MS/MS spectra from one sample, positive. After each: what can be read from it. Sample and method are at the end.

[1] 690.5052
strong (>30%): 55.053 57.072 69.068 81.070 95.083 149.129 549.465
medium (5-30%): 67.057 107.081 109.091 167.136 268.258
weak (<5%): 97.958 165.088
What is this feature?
Tentative composition C37H73NO8P+. Much of the strong signal is not assigned to this ion. tR 26.9 min.

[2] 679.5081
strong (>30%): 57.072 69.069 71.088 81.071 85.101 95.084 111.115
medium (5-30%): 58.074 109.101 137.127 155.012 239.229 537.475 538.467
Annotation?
The ion is C36H73NO8P+. What was isolated is the M+1 isotope of that ion. tR 27.0 min.

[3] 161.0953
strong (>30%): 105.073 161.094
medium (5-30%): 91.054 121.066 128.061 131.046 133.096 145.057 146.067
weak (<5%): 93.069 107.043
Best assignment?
The ion is C11H13O+. A better scan would help confirm this. tR 27.0 min.

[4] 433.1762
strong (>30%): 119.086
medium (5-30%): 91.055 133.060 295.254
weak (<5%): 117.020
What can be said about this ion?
Ranked ion formulas (unconfirmed): C25H25N2O5+, score 0.11. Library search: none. tR 27.0 min.

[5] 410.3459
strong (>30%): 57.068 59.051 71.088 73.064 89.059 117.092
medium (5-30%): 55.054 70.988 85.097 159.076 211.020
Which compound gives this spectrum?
Fragments with one fitting formula: 89.059 C4H9O2+, 55.054 C4H7+. No formula scored well. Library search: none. tR 27.1 min.

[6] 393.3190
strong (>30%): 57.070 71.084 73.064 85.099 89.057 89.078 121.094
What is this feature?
Tentative composition C21H45O6+. Another ion of the same compound would help confirm this. tR 27.1 min.

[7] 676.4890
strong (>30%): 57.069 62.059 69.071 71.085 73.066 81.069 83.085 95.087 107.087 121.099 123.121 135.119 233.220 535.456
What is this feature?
Tentative composition C36H71NO8P+. Class: Glycerophospholipids. tR 27.2 min.

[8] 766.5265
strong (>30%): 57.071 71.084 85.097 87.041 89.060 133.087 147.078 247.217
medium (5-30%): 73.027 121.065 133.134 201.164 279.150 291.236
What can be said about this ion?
Tentative composition C39H76NO13+. A better scan would help confirm this. tR 27.3 min.
Structure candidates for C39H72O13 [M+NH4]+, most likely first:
  CCCCCCCCCc1ccc(OCCOCCOCCOCCOCCOCCOCCOCCOCCOCCOCCOCCO)cc1: 0.27
  other: 0.73

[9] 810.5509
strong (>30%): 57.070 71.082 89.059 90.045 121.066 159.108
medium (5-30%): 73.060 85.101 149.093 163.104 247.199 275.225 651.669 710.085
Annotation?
Tentative composition C41H80NO14+. A better scan would help confirm this. tR 27.3 min.
Structure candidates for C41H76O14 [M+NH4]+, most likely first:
  CCCCCCCCCc1ccc(OCCOCCOCCOCCOCCOCCOCCOCCOCCOCCOCCOCCOCCO)cc1: 0.29
  CCCCCCC(C)(C)c1ccc(OCCOCCOCCOCCOCCOCCOCCOCCOCCOCCOCCOCCOCCO)cc1: 0.04
  CCC(C)CCC(CC)c1ccc(OCCOCCOCCOCCOCCOCCOCCOCCOCCOCCOCCOCCOCCO)cc1: 0.03
  other: 0.64

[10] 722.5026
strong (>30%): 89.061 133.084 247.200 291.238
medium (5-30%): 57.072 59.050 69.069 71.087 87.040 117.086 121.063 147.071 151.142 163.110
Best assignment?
Tentative composition C37H72NO12+. A better scan would help confirm this. Much of the strong signal is not assigned to this ion. tR 27.3 min.

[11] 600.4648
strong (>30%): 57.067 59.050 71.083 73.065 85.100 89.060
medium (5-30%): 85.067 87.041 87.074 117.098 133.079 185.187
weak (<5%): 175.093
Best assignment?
[M+NH4]+ of C30H62O10; a weak lead is Polidocanol, CCCCCCCCCCCCOCCOCCOCCOCCOCCOCCOCCOCCOCCO or something close to it. A better scan would help confirm this. tR 27.3 min.
Structure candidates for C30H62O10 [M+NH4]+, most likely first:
  Polidocanol, CCCCCCCCCCCCOCCOCCOCCOCCOCCOCCOCCOCCOCCO: 0.60
  other: 0.40

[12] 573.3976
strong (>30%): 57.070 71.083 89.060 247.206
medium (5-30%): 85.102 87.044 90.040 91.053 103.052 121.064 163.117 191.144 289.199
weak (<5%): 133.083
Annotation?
The ion is C31H57O9+. tR 27.4 min.

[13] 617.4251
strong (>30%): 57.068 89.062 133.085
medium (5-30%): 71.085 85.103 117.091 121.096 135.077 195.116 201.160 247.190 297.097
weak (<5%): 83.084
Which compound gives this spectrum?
Main product ions: 195.116 C15H15+, 133.085 C6H13O3+. Tentative composition C33H61O10+. Much of the strong signal is not assigned to this ion. tR 27.4 min.

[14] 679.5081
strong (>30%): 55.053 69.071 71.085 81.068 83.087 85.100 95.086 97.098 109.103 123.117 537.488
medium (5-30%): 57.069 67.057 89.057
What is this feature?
Fragments with one fitting formula: 95.086 C7H11+, 85.100 C6H13+, 83.087 C6H11+, 69.071 C5H9+, 55.053 C4H7+. No formula scored well. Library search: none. tR 27.5 min.

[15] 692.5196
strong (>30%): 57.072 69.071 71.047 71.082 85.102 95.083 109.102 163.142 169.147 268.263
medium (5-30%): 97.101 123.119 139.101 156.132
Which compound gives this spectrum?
Tentative composition C37H75NO8P+. tR 27.5 min.

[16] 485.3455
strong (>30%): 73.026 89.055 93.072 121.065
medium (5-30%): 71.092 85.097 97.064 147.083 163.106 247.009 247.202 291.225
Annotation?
Tentative composition C27H49O7+. Another ion of the same compound would help confirm this. Much of the strong signal is not assigned to this ion. tR 27.5 min.

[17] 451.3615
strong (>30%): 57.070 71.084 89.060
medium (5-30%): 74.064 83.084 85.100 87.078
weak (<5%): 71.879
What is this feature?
[M+H]+ of C24H50O7; a weak lead is Hexaethylene glycol monododecyl ether, CCCCCCCCCCCCOCCOCCOCCOCCOCCOCCO or something close to it. tR 27.6 min.
Structure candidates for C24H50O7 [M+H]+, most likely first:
  Hexaethylene glycol monododecyl ether, CCCCCCCCCCCCOCCOCCOCCOCCOCCOCCO: 0.53
  other: 0.47

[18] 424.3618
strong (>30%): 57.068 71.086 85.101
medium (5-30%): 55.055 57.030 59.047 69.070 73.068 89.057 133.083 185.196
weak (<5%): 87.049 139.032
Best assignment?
[M+NH4]+ of C22H46O6; a weak lead is Laureth-5, CCCCCCCCCCCCOCCOCCOCCOCCOCCO or something close to it. A better scan would help confirm this. tR 27.6 min.
Structure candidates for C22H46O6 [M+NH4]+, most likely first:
  Laureth-5, CCCCCCCCCCCCOCCOCCOCCOCCOCCO: 0.51
  CCCCCCCCC(C)CCOCCOCCOCCOCCOCCO: 0.04
  CCCCCCC(C)CCCCOCCOCCOCCOCCOCCO: 0.04
  CCCCCC(C)CCCCCOCCOCCOCCOCCOCCO: 0.03
  other: 0.38

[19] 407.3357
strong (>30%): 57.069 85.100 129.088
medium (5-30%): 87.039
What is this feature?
Likely formula C22H46O6 ([M+H]+, ion C22H47O6+). Class: Organooxygen compounds. A better scan would help confirm this. tR 27.7 min.
Structure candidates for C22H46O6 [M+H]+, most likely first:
  CCCCCCCCCCOCC(C)OCC(C)OCCOCCOCCO (in silico): 0.14
  other: 0.86

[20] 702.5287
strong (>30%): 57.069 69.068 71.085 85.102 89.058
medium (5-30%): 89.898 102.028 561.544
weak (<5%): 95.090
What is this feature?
Tentative composition C35H76NO12+. A better scan would help confirm this. tR 27.7 min.

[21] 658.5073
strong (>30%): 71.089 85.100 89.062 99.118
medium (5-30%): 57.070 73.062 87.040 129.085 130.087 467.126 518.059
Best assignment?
Tentative composition C33H72NO11+. A better scan would help confirm this. Much of the strong signal is not assigned to this ion. tR 27.7 min.

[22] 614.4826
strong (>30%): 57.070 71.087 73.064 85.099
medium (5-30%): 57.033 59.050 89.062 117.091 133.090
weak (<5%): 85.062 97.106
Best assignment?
Main product ions: 73.064 C4H9O+, 71.087 C5H11+, 57.070 C4H9+. [M+NH4]+ of C31H64O10; a weak lead is CCCCCCCCCCOCC(C)OCC(C)OCC(C)OCCOCCOCCOCCOCCOCCO or something close to it. tR 27.7 min.
Structure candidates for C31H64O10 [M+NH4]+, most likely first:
  CCCCCCCCCCOCC(C)OCC(C)OCC(C)OCCOCCOCCOCCOCCOCCO: 0.56
  CCCCCCCCCCCCCOCCOCCOCCOCCOCCOCCOCCOCCOCCO: 0.06
  other: 0.38

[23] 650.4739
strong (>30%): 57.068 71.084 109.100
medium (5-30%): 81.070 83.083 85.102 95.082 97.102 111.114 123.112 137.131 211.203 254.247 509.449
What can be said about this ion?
Precursor loses C2H8NO4P to 509.449. Likely formula C34H68NO8P ([M+H]+, ion C34H69NO8P+). A better scan would help confirm this. tR 27.8 min.

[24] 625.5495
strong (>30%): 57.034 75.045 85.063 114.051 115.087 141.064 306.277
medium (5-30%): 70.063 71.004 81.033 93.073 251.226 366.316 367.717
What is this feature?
Likely formula C37H72N2O5 ([M+H]+, ion C37H73N2O5+). A better scan would help confirm this. tR 27.9 min.
Structure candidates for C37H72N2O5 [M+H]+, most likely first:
  Ornithine-containing lipid, CC(C)CCCCCCCCCCCC(=O)OC(CCCCCCCCCCCC(C)C)CC(=O)NC(CCCN)C(=O)O: 0.10
  5-amino-2-(9-decanoyloxydocosanoylamino)pentanoic acid, CCCCCCCCCCCCCC(CCCCCCCC(=O)NC(CCCN)C(=O)O)OC(=O)CCCCCCCCC: 0.03
  CCCCCCCCCCCCCCCC(=O)OC(CCCCCCCC)CCCCCCC(=O)NC(CCCN)C(=O)O: 0.03
  other: 0.84

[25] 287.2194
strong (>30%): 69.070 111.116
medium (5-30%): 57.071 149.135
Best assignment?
[M+H]+ of C16H30O4; probably 2,2,4-Trimethyl-1,3-pentadienol diisobutyrate, CC(C)C(=O)OCC(C)(C)C(OC(=O)C(C)C)C(C)C or a near isomer. tR 27.9 min.
Structure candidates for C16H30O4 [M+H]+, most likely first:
  2,2,4-Trimethyl-1,3-pentadienol diisobutyrate, CC(C)C(=O)OCC(C)(C)C(OC(=O)C(C)C)C(C)C: 0.30
  other: 0.70

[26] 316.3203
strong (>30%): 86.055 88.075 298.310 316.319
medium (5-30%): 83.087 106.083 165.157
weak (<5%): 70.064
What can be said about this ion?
Precursor loses H2O to 298.310. Likely formula C19H41NO2 ([M+H]+, ion C19H42NO2+). A better scan would help confirm this. tR 28.0 min.
Structure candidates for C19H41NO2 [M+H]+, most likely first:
  2-[2-hydroxyethyl(pentadecyl)amino]ethanol, CCCCCCCCCCCCCCCN(CCO)CCO: 0.22
  other: 0.78

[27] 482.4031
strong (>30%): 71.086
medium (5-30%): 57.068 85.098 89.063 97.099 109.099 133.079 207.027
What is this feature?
Likely formula C25H52O7 ([M+NH4]+, ion C25H56NO7+). Class: Organooxygen compounds. A better scan would help confirm this. tR 28.0 min.
Structure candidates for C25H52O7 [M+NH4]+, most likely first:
  CCCCCCCCCCCCCOCCOCCOCCOCCOCCOCCO: 0.43
  other: 0.57

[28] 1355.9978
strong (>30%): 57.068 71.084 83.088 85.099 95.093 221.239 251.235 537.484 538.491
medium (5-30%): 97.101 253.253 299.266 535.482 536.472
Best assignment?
The ion is C72H145N2O16P2+. Another ion of the same compound would help confirm this. Much of the strong signal is not assigned to this ion. tR 28.1 min.

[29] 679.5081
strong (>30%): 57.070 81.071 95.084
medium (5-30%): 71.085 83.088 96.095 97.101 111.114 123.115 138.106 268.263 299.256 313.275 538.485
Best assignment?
Precursor loses C2H8NO4P to 538.485. Probably PE 31:0, C36H72NO8P, as [M+H]+. What was isolated is the M+1 isotope of that ion. tR 28.1 min.

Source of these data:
Species: Streptomyces sp.
Mass spectrometer: 6530A Q-TOF LC/MS
Latitude and longitude as deposited: 26.59 N, 102.03 W
Data set: Mexican Actinobacterial Isolates
